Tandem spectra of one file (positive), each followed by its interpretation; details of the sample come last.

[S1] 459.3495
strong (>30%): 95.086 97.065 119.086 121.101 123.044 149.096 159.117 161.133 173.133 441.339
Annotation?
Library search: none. Ranked ion formulas (unconfirmed): C26H51O4S+ (100% of fragment height). Top candidate: [M+H]+ of C26H50O4S. Assuming C26H51O4S+: assigned ions: 441.339 C26H49O3S+, 173.133 C13H17+, 161.133 C12H17+, 159.117 C12H15+, 149.096 C10H13O+, 123.044 C7H7O2+, 119.086 C9H11+, 97.065 C6H9O+, 95.086 C7H11+. Neutral losses: H2O to 441.339. RT 4.5 min.

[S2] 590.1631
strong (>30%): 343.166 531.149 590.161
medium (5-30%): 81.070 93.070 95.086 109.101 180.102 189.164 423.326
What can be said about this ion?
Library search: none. No confident formula. Fragments with one fitting formula: 109.101 C8H13+, 95.086 C7H11+, 93.070 C7H9+, 81.070 C6H9+. RT 4.6 min.

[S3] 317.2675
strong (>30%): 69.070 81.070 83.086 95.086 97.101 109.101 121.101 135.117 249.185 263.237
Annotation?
Best ion formula, uncertain: C18H37O4+. This ion alone may not settle the call. Confidence 0.81. RT 4.6 min.
Fragment ions: m/z 69.070 C5H9+ | m/z 81.070 C6H9+ | m/z 83.086 C6H11+ | m/z 95.086 C7H11+ | m/z 97.101 C7H13+ | m/z 109.101 C8H13+ | m/z 135.117 C10H15+ loss of C8H22O4 | m/z 263.237 C18H31O+ loss of 3 H2O

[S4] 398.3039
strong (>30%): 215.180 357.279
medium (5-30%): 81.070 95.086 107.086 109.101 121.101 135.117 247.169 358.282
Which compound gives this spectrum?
Best ion formula, uncertain: C26H40NO2+. Confidence 0.65. RT 4.6 min.
Fragment ions: m/z 81.070 C6H9+ | m/z 95.086 C7H11+ | m/z 107.086 C8H11+ | m/z 109.101 C8H13+ | m/z 135.117 C10H15+ | m/z 215.180 C16H23+ loss of C10H17NO2 | m/z 247.169 C16H23O2+ loss of C10H17N | m/z 357.279 C24H37O2+ loss of C2H3N
Possible structures for C26H43NO4 [M+H-2H2O]+ (probability): CC(=O)NC1CC2CC(O)CCC2(C)C2CCC3(C)C(C(C)CCC(=O)O)CCC3C12, p=0.10 | CC(=O)NC1CCC2(C)C(C1)CC(O)C1C2CCC2(C)C(C(C)CCC(=O)O)CCC12 (in silico), p=0.07 | something else, p=0.83

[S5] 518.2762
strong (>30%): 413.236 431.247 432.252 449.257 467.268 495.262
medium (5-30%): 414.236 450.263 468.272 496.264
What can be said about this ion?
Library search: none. No confident formula. RT 4.6 min.

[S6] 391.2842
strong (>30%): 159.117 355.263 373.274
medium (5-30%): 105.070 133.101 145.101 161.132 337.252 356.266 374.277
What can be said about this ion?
Likely cholic acid, CC(CCC(=O)O)C1CCC2C3C(O)CC4CC(O)CCC4(C)C3CC(O)C12C or a close isomer (C24H40O5, [M+H-H2O]+). Class: Steroids and steroid derivatives. Confidence 0.73. RT 4.6 min.
Fragment ions: m/z 105.070 C8H9+ | m/z 133.101 C10H13+ | m/z 145.101 C11H13+ | m/z 159.117 C12H15+ | m/z 161.132 C12H17+ | m/z 337.252 C24H33O+ loss of 3 H2O | m/z 355.263 C24H35O2+ loss of 2 H2O | m/z 373.274 C24H37O3+ loss of H2O
Possible structures (probability): cholic acid, CC(CCC(=O)O)C1CCC2C3C(O)CC4CC(O)CCC4(C)C3CC(O)C12C as [M+H-H2O]+, p=0.35 | CC(CCC(=O)O)C1CCC2C3CCC4CC(O)CCC4(C)C34OC4CC12C as [M+H]+, p=0.04 | 3beta-Hydroxy-11-oxo-5beta-cholan-24-oic Acid, CC(CCC(=O)O)C1CCC2C3CCC4CC(O)CCC4(C)C3C(=O)CC12C as [M+H]+, p=0.04 | CC(CCC(=O)O)C1CCC2C3C(O)CC4CC(O)CCC4(C)C3C(O)CC12C as [M+H-H2O]+, p=0.04 | 3alpha,12alpha,15alpha-Trihydroxy-5beta-cholan-24-oic Acid, CC(CCC(=O)O)C1CC(O)C2C3CCC4CC(O)CCC4(C)C3CC(O)C12C as [M+H-H2O]+, p=0.04 | something else, p=0.49

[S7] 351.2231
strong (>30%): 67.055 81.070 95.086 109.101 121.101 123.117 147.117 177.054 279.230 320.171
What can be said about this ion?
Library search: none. Ranked ion formulas (unconfirmed): C14H31N4O6+ (81% of fragment height). Fragments with one fitting formula: 147.117 C11H15+, 123.117 C9H15+, 109.101 C8H13+, 95.086 C7H11+, 81.070 C6H9+, 67.055 C5H7+. RT 4.7 min.

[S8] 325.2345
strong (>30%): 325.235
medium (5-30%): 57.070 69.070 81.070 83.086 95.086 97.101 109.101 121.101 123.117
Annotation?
Best ion formula, uncertain: C17H34NaO4+. Confidence 0.76. RT 4.7 min.
Fragment ions: m/z 57.070 C4H9+ | m/z 69.070 C5H9+ | m/z 81.070 C6H9+ | m/z 83.086 C6H11+ | m/z 95.086 C7H11+ | m/z 97.101 C7H13+ | m/z 109.101 C8H13+ | m/z 123.117 C9H15+ | m/z 325.235 precursor

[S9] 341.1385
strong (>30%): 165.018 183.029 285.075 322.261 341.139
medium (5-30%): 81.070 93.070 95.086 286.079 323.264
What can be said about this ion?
Likely 8-Prenylnaringenin, CC(C)=CCc1c(O)cc(O)c2c1OC(c1ccc(O)cc1)CC2=O or a close isomer (C20H20O5, [M+H]+). Confidence 0.71. RT 4.7 min.
Fragment ions: m/z 81.070 C6H9+ | m/z 93.070 C7H9+ | m/z 95.086 C7H11+ | m/z 165.018 C8H5O4+ loss of C12H16O | m/z 183.029 C8H7O5+ loss of C12H14 | m/z 285.075 C16H13O5+ loss of C4H8 | m/z 341.139 precursor
Possible structures (probability): 8-Prenylnaringenin, CC(C)=CCc1c(O)cc(O)c2c1OC(c1ccc(O)cc1)CC2=O as [M+H]+, p=0.35 | 6-Prenylnaringenin, CC(C)=CCc1c(O)cc2c(c1O)C(=O)CC(c1ccc(O)cc1)O2 as [M+H]+, p=0.34 | Desmethylxanthohumol, CC(C)=CCc1c(O)cc(O)c(C(=O)C=Cc2ccc(O)cc2)c1O as [M+H]+, p=0.12 | CC(C)(O)CCc1c(O)cc(O)c2c1OC(c1ccc(O)cc1)CC2=O as [M+H-H2O]+, p=0.03 | CC(C)=CCc1c(O)cc2c(c1O)C(=O)CC(c1cccc(O)c1)O2 as [M+H]+, p=0.03 | something else, p=0.13

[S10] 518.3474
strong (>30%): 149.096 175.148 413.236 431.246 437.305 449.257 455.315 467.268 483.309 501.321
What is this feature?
Ion C30H48NO6+, likely [M+NH4]+ of C30H44O6; structure open. Confidence 0.96. RT 4.7 min.
Fragment ions: m/z 149.096 C10H13O+ | m/z 175.148 C13H19+ | m/z 437.305 C29H41O3+ loss of CH7NO3 | m/z 455.315 C29H43O4+ loss of CH5NO2 | m/z 483.309 C30H43O5+ loss of H2O + NH3 | m/z 501.321 C30H45O6+ loss of NH3

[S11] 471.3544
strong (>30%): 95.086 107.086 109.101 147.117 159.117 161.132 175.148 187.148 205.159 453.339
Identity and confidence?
Best ion formula, uncertain: C22H52N2O6P+. This ion alone may not settle the call. Confidence 0.61. RT 4.8 min.
Fragment ions: m/z 95.086 C7H11+ | m/z 107.086 C8H11+ | m/z 109.101 C8H13+ | m/z 147.117 C11H15+ | m/z 159.117 C12H15+ | m/z 161.132 C12H17+ | m/z 175.148 C13H19+ | m/z 187.148 C14H19+ | m/z 205.159 C14H21O+

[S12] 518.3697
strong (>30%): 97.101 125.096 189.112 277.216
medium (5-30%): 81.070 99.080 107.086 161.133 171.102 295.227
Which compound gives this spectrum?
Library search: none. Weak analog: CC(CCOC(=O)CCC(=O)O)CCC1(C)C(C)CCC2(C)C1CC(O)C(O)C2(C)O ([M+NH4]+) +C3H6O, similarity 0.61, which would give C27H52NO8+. Ranked ion formulas (unconfirmed): C27H52NO8+ (100% of fragment height). Fragments with one fitting formula: 171.102 C9H15O3+, 161.133 C12H17+, 125.096 C8H13O+, 107.086 C8H11+, 99.080 C6H11O+, 97.101 C7H13+, 81.070 C6H9+. RT 4.8 min.

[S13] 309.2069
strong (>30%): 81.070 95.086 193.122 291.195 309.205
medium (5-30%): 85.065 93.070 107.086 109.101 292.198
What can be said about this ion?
Tentatively the lipid FA 18:4;O2 (C18H28O4, [M+H]+). Confidence 0.57. RT 4.8 min.
Fragment ions: m/z 81.070 C6H9+ | m/z 85.065 C5H9O+ | m/z 93.070 C7H9+ | m/z 95.086 C7H11+ | m/z 107.086 C8H11+ | m/z 109.101 C8H13+ | m/z 193.122 C12H17O2+ loss of C6H12O2 | m/z 291.195 C18H27O3+ loss of H2O | m/z 309.205 precursor

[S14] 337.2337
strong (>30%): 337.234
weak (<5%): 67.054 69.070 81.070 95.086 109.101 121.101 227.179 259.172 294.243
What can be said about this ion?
Ion C18H34NaO4+, likely [M+Na]+ of C18H34O4; structure open. A better scan would help confirm this. Confidence 0.79. RT 4.9 min.
Fragment ions: m/z 67.054 C5H7+ | m/z 69.070 C5H9+ | m/z 81.070 C6H9+ | m/z 95.086 C7H11+ | m/z 109.101 C8H13+ | m/z 227.179 C17H23+ loss of CH11NaO4 | m/z 337.234 precursor

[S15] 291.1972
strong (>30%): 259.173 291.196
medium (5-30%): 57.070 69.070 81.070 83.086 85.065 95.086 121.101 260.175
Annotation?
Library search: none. Ranked ion formulas (unconfirmed): C15H31O3S+ (87% of fragment height). Fragments with one fitting formula: 95.086 C7H11+, 85.065 C5H9O+, 83.086 C6H11+, 81.070 C6H9+, 69.070 C5H9+, 57.070 C4H9+. RT 4.9 min.

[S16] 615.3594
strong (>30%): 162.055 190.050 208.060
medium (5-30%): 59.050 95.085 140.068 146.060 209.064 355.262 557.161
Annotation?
Best ion formula, uncertain: C34H51N2O8+. Confidence 0.65. RT 4.9 min.
Fragment ions: m/z 59.050 C3H7O+ | m/z 95.085 C7H11+ | m/z 146.060 C9H8NO+ | m/z 162.055 C9H8NO2+ | m/z 190.050 C10H8NO3+ | m/z 208.060 C10H10NO4+ | m/z 355.262 C24H35O2+

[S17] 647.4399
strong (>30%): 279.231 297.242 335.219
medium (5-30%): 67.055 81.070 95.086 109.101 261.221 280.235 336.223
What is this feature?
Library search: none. No confident formula. Fragments with one fitting formula: 109.101 C8H13+, 95.086 C7H11+, 81.070 C6H9+, 67.055 C5H7+. RT 4.9 min.

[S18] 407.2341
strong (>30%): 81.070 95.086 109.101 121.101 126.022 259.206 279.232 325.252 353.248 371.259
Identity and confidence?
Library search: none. No confident formula. Neutral losses: HCl to 371.259. Fragments with one fitting formula: 109.101 C8H13+, 95.086 C7H11+, 81.070 C6H9+. RT 4.9 min.

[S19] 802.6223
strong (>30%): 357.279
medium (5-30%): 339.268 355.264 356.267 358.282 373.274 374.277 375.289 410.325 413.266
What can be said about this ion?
Best ion formula, uncertain: C48H84NO8+. This ion alone may not settle the call. Confidence 0.81. RT 5.0 min.
Fragment ions: m/z 339.268 C24H35O+ | m/z 355.264 C24H35O2+ | m/z 357.279 C24H37O2+ | m/z 373.274 C24H37O3+ | m/z 375.289 C24H39O3+ | m/z 410.325 C24H44NO4+ | m/z 413.266 C26H37O4+

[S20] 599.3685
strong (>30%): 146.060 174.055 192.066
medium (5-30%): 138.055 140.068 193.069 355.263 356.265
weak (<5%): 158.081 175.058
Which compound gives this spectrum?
Best ion formula, uncertain: C34H51N2O7+. Confidence 0.56. RT 5.1 min.
Fragment ions: m/z 138.055 C7H8NO2+ | m/z 146.060 C9H8NO+ | m/z 158.081 C7H12NO3+ | m/z 174.055 C10H8NO2+ | m/z 192.066 C10H10NO3+ | m/z 355.263 C24H35O2+
Possible structures for C34H47NO7 [M+NH4]+ (probability): CC(CCC(=O)O)C1CCC2C3C(O)CC4CC(OC(=O)CC5C(=O)Nc6ccccc65)CCC4(C)C3CC(O)C12C (in silico), p=0.17 | something else, p=0.83

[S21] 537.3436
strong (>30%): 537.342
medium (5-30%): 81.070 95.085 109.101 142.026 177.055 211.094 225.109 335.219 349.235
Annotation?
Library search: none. No confident formula. Fragments with one fitting formula: 109.101 C8H13+, 95.085 C7H11+, 81.070 C6H9+. RT 5.1 min.

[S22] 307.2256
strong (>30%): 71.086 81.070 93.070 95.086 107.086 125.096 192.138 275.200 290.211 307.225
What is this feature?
Composition C19H31O3+; not identified further. Confidence 1.00. RT 5.1 min.
Fragment ions: m/z 71.086 C5H11+ | m/z 81.070 C6H9+ | m/z 93.070 C7H9+ | m/z 95.086 C7H11+ | m/z 107.086 C8H11+ | m/z 125.096 C8H13O+ loss of C11H18O2 | m/z 275.200 C18H27O2+ loss of CH4O | m/z 307.225 precursor

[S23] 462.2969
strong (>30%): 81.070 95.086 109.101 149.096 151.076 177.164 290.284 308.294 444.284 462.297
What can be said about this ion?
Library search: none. Ranked ion formulas (unconfirmed): C25H40N3O5+ (96% of fragment height). Fragments with one fitting formula: 149.096 C10H13O+, 109.101 C8H13+, 95.086 C7H11+, 81.070 C6H9+. RT 5.1 min.

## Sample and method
Species: Mus musculus
Mass spectrometer: Q Exactive
Preparation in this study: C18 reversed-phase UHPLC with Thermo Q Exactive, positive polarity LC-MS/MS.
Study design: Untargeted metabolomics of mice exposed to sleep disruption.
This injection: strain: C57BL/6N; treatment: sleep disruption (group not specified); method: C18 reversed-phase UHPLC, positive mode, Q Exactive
Title: ONR MouseStudy
Accession: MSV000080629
